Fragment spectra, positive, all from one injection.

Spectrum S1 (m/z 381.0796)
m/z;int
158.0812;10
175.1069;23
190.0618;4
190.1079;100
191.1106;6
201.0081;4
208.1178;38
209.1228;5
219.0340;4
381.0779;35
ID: Tentative composition C15H18NaO10+. A better scan would help confirm this. Much of the strong signal is not assigned to this ion. RT 0.3 min.

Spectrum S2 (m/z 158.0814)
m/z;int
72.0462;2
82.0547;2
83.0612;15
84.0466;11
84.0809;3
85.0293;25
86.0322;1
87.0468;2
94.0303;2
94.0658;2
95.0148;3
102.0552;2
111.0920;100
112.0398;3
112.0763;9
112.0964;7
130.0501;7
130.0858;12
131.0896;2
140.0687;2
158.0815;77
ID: Neutral losses: CO to 130.0858. The ion is C7H12NO3+. Much of the strong signal is not assigned to this ion. RT 0.3 min.

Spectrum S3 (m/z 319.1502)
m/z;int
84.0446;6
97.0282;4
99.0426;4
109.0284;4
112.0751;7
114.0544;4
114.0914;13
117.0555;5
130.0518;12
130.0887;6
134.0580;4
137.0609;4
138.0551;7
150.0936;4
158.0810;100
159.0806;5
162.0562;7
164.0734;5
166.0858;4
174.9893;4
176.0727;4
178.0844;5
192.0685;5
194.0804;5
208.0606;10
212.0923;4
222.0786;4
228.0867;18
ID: Neutral losses: C3H9NO2 to 228.0867. Tentative composition C13H23N2O7+. RT 0.3 min.

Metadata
Source given for the study: food metagenome
Instrument: maXis
Study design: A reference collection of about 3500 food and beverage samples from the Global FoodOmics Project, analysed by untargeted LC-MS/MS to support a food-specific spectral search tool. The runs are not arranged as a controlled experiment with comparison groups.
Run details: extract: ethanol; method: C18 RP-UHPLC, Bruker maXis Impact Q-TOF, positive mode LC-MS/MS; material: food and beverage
Project: Global Foodomics dataset 3500
Tags: food
